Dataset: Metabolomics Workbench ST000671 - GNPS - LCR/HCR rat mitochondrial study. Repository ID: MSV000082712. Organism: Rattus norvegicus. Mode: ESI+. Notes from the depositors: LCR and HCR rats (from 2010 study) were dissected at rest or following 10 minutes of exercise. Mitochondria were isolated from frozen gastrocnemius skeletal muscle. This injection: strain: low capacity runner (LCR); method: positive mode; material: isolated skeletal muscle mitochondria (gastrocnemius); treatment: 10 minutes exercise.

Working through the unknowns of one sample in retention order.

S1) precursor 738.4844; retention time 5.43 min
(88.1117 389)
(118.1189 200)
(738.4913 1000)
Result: Best ion formula, uncertain: C41H71NO8P+. What was isolated is the M+2 isotope of that ion.

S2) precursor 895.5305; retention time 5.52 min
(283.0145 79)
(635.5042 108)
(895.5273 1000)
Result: Probably PI 37:4, C46H81O13P, as [M+Na]+. This ion alone may not settle the call.

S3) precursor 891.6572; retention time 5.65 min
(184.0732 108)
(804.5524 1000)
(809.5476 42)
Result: Probably PE 46:7, C51H88NO8P, as [M+NH4]+.
Peaks:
  804.5524 = C46H79NO8P+ loss of C5H13N
  184.0732 = C5H15NO4P+

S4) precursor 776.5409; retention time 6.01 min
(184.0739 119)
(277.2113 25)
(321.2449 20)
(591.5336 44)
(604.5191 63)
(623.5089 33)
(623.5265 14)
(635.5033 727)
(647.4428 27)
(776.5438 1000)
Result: Probably PS 35:1, C41H78NO10P, as [M+H]+.
Peaks:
  776.5438 = C41H79NO10P+ (precursor)
  635.5033 = C35H72O7P+
  591.5336 = C38H71O4+
  184.0739 = C5H15NO4P+

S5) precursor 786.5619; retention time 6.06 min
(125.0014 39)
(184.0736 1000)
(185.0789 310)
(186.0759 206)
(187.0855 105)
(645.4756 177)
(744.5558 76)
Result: Best ion formula, uncertain: C43H81NO9P+.
Peaks:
  744.5558 = C41H79NO8P+ loss of C2H2O
  184.0736 = C5H15NO4P+

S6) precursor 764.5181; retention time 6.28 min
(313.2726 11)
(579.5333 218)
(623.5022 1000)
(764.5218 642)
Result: Ion formula C43H75NO8P+; adduct and structure open.

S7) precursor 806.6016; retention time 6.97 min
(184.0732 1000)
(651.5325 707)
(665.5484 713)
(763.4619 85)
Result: Best ion formula, uncertain: C47H85NO7P+.
Peaks:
  184.0732 = C5H15NO4P+

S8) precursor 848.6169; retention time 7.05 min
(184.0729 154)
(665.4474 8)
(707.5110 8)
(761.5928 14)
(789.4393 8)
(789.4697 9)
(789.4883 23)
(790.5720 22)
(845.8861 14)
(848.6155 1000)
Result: Best ion formula, uncertain: C49H87NO8P+. Likely class: Glycerophospholipids.
Peaks:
  848.6155 = C49H87NO8P+ (precursor)
  790.5720 = C46H81NO7P+ loss of C3H6O
  184.0729 = C5H15NO4P+

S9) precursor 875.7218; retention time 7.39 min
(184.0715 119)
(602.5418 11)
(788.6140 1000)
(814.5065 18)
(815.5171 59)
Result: A weak lead: PC 41:1, C49H96NO8P, [M+NH4]+.
Peaks:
  788.6140 = C44H87NO8P+ loss of C5H13N

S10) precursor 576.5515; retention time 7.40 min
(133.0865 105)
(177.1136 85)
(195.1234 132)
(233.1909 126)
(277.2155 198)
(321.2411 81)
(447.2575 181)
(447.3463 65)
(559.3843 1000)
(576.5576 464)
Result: Small ions: 133.0865 C6H13O3+.

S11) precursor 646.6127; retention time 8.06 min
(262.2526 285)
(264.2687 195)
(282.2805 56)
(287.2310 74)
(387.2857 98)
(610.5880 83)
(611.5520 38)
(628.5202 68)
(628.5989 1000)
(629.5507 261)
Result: Ion C42H80NO3+, likely [M+H]+ of C42H79NO3; structure open. A better scan would help confirm this.
Peaks:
  628.5989 = C42H78NO2+ loss of H2O
  282.2805 = C18H36NO+
  264.2687 = C18H34N+
  262.2526 = C18H32N+

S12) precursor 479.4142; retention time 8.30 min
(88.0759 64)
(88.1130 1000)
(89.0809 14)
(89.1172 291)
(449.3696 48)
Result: Small ions: 88.1130 C5H14N+, 88.0759 C4H10NO+.

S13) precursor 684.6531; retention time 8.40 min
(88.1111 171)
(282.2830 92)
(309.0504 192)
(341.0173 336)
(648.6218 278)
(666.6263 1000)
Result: Best ion formula, uncertain: C42H86NO5+. A better scan would help confirm this.

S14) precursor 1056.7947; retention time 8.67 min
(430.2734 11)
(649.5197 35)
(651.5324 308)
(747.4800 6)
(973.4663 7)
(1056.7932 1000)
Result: Best ion formula, uncertain: C63H111NO9P+.

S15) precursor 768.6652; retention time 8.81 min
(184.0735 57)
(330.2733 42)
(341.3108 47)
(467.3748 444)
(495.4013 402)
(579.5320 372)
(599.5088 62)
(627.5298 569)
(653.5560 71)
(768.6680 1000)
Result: Best ion formula, uncertain: C46H90NO7+.
Peaks:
  768.6680 = C46H90NO7+ (precursor)
  579.5320 = C37H71O4+
  495.4013 = C30H55O5+
  467.3748 = C28H51O5+
  184.0735 = C9H12O4+•

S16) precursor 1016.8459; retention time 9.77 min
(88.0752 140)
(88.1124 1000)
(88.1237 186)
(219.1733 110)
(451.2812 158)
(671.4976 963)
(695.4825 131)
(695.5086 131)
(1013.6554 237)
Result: Small ions: 88.1124 C5H14N+, 88.0752 C4H10NO+.

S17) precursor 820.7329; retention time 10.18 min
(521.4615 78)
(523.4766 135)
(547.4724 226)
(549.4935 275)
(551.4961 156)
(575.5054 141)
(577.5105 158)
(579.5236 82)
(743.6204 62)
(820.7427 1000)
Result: Best ion formula, uncertain: C51H98NO6+. A better scan would help confirm this.

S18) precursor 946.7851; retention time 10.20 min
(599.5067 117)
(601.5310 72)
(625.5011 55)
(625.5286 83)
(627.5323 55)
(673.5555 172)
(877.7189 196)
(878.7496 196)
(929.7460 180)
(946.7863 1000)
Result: Ion formula C61H104NO6+; adduct and structure open. Likely class: Glycerolipids.
Peaks:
  946.7863 = C61H104NO6+ (precursor)
  877.7189 = C56H95NO6+•
  673.5555 = C46H73O3+
  627.5323 = C41H71O4+
  601.5310 = C43H69O+

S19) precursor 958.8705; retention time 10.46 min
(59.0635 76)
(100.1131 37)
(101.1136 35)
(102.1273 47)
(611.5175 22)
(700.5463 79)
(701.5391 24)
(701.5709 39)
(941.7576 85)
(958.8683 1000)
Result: Best ion formula, uncertain: C61H114NO6+. What was isolated is the M+2 isotope of that ion.

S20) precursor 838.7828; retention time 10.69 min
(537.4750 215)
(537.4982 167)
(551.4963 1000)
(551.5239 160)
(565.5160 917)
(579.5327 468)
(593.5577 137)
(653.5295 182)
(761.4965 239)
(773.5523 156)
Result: Ion formula C52H104NO6+; adduct and structure open. A better scan would help confirm this.

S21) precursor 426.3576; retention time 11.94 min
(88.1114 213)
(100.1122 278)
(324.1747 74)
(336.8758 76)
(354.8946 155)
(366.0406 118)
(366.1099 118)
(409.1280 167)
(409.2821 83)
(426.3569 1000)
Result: Small ions: 100.1122 C6H14N+, 88.1114 C5H14N+.

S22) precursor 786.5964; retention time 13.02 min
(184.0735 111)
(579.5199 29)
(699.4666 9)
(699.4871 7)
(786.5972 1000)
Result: Best ion formula, uncertain: C44H85NO8P+. Likely class: Glycerophospholipids.
Peaks:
  786.5972 = C44H85NO8P+ (precursor)
  184.0735 = C5H15NO4P+

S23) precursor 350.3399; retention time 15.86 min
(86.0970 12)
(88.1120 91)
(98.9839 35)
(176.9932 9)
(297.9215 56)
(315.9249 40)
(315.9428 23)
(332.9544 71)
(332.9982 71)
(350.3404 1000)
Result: Small ions: 88.1120 C5H14N+, 86.0970 C5H12N+.

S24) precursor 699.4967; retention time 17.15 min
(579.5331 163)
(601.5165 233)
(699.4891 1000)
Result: Ion C37H73NaO8P+, likely [M+Na]+ of C37H73O8P; structure open. Likely class: Glycerophospholipids.
Peaks:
  699.4891 = C37H73NaO8P+ (precursor)
  601.5165 = C37H70NaO4+ loss of H3PO4
  579.5331 = C35H72NaO4+

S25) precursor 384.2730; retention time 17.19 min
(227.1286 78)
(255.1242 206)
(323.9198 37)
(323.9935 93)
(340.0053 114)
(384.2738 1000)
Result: Best ion formula, uncertain: C21H38NO5+.
Peaks:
  384.2738 = C21H38NO5+ (precursor)
  255.1242 = C13H19O5+
  227.1286 = C12H19O4+

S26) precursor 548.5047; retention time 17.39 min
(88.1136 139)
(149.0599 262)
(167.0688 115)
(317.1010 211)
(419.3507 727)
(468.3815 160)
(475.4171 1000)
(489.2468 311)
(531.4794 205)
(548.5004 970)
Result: [M+NH4]+ of C35H62O3; probably Irganox 1076, CCCCCCCCCCCCCCCCCCOC(=O)CCc1cc(C(C)(C)C)c(O)c(C(C)(C)C)c1 or a near isomer. Likely class: Fatty Acyls.
Chance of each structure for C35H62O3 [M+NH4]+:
  39% Irganox 1076, CCCCCCCCCCCCCCCCCCOC(=O)CCc1cc(C(C)(C)C)c(O)c(C(C)(C)C)c1
  61% none of these
Peaks:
  548.5004 = C35H66NO3+ (precursor)
  531.4794 = C35H63O3+ loss of NH3
  475.4171 = C31H55O3+ loss of C4H11N
  419.3507 = C27H47O3+
  149.0599 = C9H9O2+

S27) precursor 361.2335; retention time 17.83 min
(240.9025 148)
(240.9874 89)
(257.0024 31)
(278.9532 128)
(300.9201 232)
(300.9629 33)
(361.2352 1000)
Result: Best ion formula, uncertain: C20H34NaO4+. This ion alone may not settle the call.

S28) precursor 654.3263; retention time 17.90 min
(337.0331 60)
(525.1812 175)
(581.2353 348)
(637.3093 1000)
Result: Tentatively CC(C)(C)c1ccc(OP2(=O)OCC3(CO2)COP(=O)(Oc2ccc(C(C)(C)C)cc2C(C)(C)C)OC3)c(C(C)(C)C)c1 (C33H50O8P2, [M+NH4]+).
Chance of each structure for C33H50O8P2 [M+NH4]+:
  62% CC(C)(C)c1ccc(OP2(=O)OCC3(CO2)COP(=O)(Oc2ccc(C(C)(C)C)cc2C(C)(C)C)OC3)c(C(C)(C)C)c1
  38% none of these
Peaks:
  637.3093 = C33H51O8P2+ loss of NH3
  525.1812 = C25H35O8P2+

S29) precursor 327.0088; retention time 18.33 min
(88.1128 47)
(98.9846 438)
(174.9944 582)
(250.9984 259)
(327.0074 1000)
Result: Best ion formula, uncertain: C9H19Cl3O4P+.

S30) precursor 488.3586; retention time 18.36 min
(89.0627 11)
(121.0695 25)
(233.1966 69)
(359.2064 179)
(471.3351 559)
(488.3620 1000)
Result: Neutral losses: NH3 to 471.3351.

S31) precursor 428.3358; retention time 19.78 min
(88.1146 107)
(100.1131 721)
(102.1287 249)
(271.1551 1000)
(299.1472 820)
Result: Small ions: 102.1287 C6H16N+, 100.1131 C6H14N+.
